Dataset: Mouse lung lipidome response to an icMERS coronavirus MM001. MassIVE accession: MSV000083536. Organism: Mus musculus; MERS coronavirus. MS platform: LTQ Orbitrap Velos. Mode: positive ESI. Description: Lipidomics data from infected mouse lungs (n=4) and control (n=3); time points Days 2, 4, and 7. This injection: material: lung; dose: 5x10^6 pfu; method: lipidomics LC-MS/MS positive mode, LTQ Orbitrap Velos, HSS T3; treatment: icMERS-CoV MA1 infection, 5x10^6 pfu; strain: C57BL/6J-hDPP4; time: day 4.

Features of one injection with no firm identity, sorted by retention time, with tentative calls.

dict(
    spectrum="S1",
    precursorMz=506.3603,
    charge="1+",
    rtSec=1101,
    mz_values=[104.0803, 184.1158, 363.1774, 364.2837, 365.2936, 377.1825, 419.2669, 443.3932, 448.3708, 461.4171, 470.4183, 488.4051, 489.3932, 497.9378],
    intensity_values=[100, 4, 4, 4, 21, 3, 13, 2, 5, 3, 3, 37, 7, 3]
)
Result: Ion formula C26H53NO6P+; adduct and structure open. A better scan would help confirm this. Much of the strong signal is not assigned to this ion.

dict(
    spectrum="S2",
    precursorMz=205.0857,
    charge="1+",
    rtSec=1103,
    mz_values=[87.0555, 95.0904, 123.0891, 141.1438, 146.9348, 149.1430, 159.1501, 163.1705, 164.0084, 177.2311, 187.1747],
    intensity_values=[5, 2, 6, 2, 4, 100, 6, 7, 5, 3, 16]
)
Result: Best ion formula, uncertain: C12H13O3+. A better scan would help confirm this. Much of the strong signal is not assigned to this ion.

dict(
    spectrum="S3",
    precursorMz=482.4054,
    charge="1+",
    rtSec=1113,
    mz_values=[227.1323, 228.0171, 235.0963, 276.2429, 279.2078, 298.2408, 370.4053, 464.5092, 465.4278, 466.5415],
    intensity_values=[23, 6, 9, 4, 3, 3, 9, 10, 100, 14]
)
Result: Best ion formula, uncertain: C25H56NO7+. A better scan would help confirm this. Much of the strong signal is not assigned to this ion.

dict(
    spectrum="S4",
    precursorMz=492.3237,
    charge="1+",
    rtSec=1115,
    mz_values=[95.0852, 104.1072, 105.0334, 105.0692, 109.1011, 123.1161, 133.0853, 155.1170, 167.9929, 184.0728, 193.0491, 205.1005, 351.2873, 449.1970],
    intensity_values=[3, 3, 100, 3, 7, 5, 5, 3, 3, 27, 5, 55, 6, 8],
    annotation=["", "", "C7H5O+", "", "C8H13+", "C9H15+", "", "", "", "C5H15NO4P+", "", "C16H13+", "", ""]
)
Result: Best ion formula, uncertain: C28H47NO4P+. Another ion of the same compound would help confirm this.

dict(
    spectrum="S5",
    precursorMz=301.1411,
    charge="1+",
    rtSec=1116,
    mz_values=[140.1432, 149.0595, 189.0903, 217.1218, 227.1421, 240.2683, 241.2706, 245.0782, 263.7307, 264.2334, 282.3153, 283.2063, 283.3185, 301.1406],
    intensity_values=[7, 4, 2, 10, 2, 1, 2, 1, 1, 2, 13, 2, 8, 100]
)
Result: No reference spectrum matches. No formula scored well. Mass differences fit C4H8 to 245.0782, C2H2O3 to 227.1421. By mass alone: 140.1432 C9H18N+.

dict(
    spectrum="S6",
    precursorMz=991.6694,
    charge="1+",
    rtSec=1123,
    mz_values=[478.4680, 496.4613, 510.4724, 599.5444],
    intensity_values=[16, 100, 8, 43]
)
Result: Ion formula C48H101N2O14P2+; adduct and structure open. A better scan would help confirm this.

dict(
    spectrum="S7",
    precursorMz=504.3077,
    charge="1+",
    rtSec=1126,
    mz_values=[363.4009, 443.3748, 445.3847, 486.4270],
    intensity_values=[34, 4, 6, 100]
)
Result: Ion formula C25H47NO7P+; adduct and structure open. A better scan would help confirm this. Much of the strong signal is not assigned to this ion.

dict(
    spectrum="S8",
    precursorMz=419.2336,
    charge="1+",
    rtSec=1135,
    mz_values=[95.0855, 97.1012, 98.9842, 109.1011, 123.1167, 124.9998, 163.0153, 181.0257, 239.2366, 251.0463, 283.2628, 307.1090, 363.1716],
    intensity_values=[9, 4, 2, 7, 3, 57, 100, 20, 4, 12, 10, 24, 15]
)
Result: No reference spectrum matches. No formula scored well. Mass differences fit C4H8 to 363.1716. By mass alone: 109.1011 C8H13+, 95.0855 C7H11+.

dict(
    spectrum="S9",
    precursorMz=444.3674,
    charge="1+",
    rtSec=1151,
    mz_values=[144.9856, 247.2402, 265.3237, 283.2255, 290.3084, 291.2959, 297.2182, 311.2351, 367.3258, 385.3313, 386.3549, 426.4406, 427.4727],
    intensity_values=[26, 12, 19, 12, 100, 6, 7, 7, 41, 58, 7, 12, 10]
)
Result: Best ion formula, uncertain: C25H50NO5+. A better scan would help confirm this.

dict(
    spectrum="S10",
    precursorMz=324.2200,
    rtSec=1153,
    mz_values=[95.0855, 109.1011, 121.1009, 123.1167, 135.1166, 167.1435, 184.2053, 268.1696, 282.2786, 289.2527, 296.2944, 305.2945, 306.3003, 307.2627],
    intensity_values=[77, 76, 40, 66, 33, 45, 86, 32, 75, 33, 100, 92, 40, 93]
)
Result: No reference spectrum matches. No formula scored well. By mass alone: 135.1166 C10H15+, 123.1167 C9H15+, 121.1009 C9H13+, 109.1011 C8H13+, 95.0855 C7H11+.

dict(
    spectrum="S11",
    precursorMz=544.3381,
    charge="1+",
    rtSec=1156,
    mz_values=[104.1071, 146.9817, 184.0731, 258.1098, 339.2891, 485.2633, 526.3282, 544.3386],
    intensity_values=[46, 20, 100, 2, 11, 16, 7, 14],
    annotation=["C5H14NO+", "", "C5H15NO4P+", "", "C21H39O3+", "C25H42O7P+", "C28H49NO6P+", "C28H51NO7P+ precursor"]
)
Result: Likely the lipid LPC 20:4 (C28H50NO7P, [M+H]+).

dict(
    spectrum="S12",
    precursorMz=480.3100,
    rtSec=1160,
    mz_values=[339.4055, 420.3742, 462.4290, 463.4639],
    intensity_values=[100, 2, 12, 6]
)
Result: Ion formula C23H47NO7P+; adduct and structure open. A better scan would help confirm this. Much of the strong signal is not assigned to this ion.

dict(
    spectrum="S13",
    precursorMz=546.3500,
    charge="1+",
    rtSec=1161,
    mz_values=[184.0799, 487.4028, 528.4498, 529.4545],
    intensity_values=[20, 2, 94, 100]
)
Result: Ion formula C28H53NO7P+; adduct and structure open. A better scan would help confirm this. Much of the strong signal is not assigned to this ion.

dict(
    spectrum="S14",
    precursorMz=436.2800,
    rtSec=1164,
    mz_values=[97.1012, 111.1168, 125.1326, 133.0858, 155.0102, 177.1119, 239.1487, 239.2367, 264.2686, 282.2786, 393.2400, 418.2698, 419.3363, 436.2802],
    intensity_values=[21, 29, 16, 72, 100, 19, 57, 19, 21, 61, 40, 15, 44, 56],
    annotation=["C7H13+", "C8H15+", "C9H17+", "", "C3H8O5P+", "", "", "C16H31O+", "C18H34N+", "C18H36NO+", "C19H38O6P+", "C21H41NO5P+", "", "C21H43NO6P+ precursor"]
)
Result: Tentatively the lipid LPE O-16:2 (C21H42NO6P, [M+H]+). A better scan would help confirm this.

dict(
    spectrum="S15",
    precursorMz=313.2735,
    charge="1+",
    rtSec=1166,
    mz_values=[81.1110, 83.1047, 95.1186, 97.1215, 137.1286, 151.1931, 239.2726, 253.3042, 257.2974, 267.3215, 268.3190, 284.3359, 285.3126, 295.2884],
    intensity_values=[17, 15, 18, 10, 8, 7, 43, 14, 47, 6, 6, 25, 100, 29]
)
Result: Ion formula C19H37O3+; adduct and structure open. A better scan would help confirm this.
